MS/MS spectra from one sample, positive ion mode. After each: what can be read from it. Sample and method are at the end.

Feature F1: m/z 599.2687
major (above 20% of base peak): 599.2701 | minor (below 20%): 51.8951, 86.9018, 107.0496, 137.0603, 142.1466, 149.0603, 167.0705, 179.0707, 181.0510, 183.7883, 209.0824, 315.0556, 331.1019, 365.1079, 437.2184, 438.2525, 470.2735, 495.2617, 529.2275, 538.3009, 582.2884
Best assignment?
Tentative composition C27H44NaO13+. tR 11.8 min.
Fragment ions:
- 599.2701 = C27H44NaO13+ (precursor)
- 529.2275 = C23H38NaO12+ (C4H6O lost)
- 495.2617 = C26H39O9+ (CH5NaO4 lost)
- 437.2184 = C23H33O8+ (C4H11NaO5 lost)
- 365.1079 = C12H22NaO11+
- 331.1019 = C12H20NaO9+
- 315.0556 = C7H16NaO12+
- 209.0824 = C11H13O4+
- 181.0510 = C9H9O4+
- 179.0707 = C10H11O3+
- 167.0705 = C9H11O3+
- 149.0603 = C9H9O2+
- 137.0603 = C8H9O2+
- 107.0496 = C7H7O+

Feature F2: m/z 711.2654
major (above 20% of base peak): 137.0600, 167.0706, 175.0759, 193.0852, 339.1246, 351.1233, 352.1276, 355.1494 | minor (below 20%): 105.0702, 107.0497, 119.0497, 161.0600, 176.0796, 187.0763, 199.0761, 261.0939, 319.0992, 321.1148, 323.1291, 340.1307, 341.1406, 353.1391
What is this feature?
Tentative composition C37H43O14+. tR 11.6 min.
Fragment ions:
- 355.1494 = C28H19+
- 341.1406 = C20H21O5+
- 339.1246 = C20H19O5+
- 323.1291 = C20H19O4+
- 321.1148 = C20H17O4+
- 199.0761 = C13H11O2+
- 187.0763 = C12H11O2+
- 175.0759 = C11H11O2+
- 167.0706 = C9H11O3+
- 161.0600 = C10H9O2+
- 137.0600 = C8H9O2+
- 119.0497 = C8H7O+
- 107.0497 = C7H7O+
- 105.0702 = C8H9+

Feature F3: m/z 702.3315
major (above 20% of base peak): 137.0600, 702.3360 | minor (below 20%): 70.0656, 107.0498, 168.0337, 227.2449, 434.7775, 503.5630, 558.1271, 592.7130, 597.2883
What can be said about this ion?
Fragments with one fitting formula: 107.0498 C7H7O+, 70.0656 C4H8N+. Commonly read as 70.0656 (proline immonium), though other structures fit. Formula candidates: C37H52NO10S+ (56% of fragment height). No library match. tR 12.4 min.

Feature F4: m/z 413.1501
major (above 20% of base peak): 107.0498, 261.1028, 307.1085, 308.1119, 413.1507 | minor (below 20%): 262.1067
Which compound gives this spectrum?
Fragments with one fitting formula: 107.0498 C7H7O+. Formula candidates: C17H25N4O6S+ (88% of fragment height). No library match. tR 12.1 min.

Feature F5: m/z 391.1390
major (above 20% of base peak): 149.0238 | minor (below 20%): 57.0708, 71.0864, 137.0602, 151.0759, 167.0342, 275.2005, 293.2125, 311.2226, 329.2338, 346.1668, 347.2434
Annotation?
The ion is C20H23O8+. This scan alone may not settle the call. tR 11.7 min.
Fragment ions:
- 167.0342 = C8H7O4+
- 151.0759 = C9H11O2+
- 149.0238 = C8H5O3+
- 137.0602 = C8H9O2+
- 71.0864 = C5H11+
- 57.0708 = C4H9+

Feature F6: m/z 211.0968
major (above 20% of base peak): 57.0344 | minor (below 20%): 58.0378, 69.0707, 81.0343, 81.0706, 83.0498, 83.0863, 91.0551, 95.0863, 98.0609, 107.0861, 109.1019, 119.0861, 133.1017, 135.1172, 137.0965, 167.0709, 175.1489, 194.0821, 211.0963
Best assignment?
C11H15O4+; most likely C11H14O4 as [M+H]+. No structure assigned. tR 12.2 min.
Fragment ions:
- 211.0963 = C11H15O4+ (precursor)
- 167.0709 = C9H11O3+ (C2H4O lost)
- 137.0965 = C9H13O+ (C2H2O3 lost)
- 133.1017 = C10H13+ (CH2O4 lost)
- 119.0861 = C9H11+ (C2H4O4 lost)
- 109.1019 = C8H13+ (C3H2O4 lost)
- 107.0861 = C8H11+ (C3H4O4 lost)
- 95.0863 = C7H11+ (C4H4O4 lost)
- 91.0551 = C7H7+ (C4H8O4 lost)
- 83.0863 = C6H11+ (C5H4O4 lost)
- 83.0498 = C5H7O+ (C6H8O3 lost)
- 81.0706 = C6H9+ (C5H6O4 lost)
- 81.0343 = C5H5O+ (C6H10O3 lost)
- 69.0707 = C5H9+ (C6H6O4 lost)
- 57.0344 = C3H5O+ (C8H10O3 lost)

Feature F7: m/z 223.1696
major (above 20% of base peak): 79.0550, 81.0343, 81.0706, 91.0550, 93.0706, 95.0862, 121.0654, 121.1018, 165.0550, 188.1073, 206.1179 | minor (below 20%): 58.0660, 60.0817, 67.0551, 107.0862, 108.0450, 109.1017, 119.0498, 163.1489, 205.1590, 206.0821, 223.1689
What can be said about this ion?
The ion is C14H23O2+. This scan alone may not settle the call. tR 12.5 min.
Fragment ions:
- 223.1689 = C14H23O2+ (precursor)
- 205.1590 = C14H21O+ (H2O lost)
- 163.1489 = C12H19+ (C2H4O2 lost)
- 121.1018 = C9H13+ (C5H10O2 lost)
- 121.0654 = C8H9O+ (C6H14O lost)
- 119.0498 = C8H7O+ (C6H16O lost)
- 109.1017 = C8H13+ (C6H10O2 lost)
- 107.0862 = C8H11+ (C6H12O2 lost)
- 95.0862 = C7H11+ (C7H12O2 lost)
- 93.0706 = C7H9+ (C7H14O2 lost)
- 91.0550 = C7H7+ (C7H16O2 lost)
- 81.0706 = C6H9+ (C8H14O2 lost)
- 81.0343 = C5H5O+ (C9H18O lost)
- 79.0550 = C6H7+ (C8H16O2 lost)
- 67.0551 = C5H7+ (C9H16O2 lost)

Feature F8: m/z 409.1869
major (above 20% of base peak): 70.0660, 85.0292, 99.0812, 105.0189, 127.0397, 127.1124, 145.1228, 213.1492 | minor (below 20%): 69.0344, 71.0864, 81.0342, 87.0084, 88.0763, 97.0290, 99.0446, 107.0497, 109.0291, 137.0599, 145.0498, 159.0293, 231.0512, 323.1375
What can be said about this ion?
Fragments with one fitting formula: 159.0293 C6H7O5+, 145.1228 C8H17O2+, 127.1124 C8H15O+, 127.0397 C6H7O3+, 109.0291 C6H5O2+, 107.0497 C7H7O+, 105.0189 C3H5O4+, 99.0812 C6H11O+, 99.0446 C5H7O2+, 97.0290 C5H5O2+, 88.0763 C4H10NO+, 87.0084 C3H3O3+, 85.0292 C4H5O2+, 81.0342 C5H5O+. Formula: undetermined. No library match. tR 11.6 min.

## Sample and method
Sample origin: Cyrtopodium glutiniferum
Mass spectrometer: Q Exactive Plus
Preparation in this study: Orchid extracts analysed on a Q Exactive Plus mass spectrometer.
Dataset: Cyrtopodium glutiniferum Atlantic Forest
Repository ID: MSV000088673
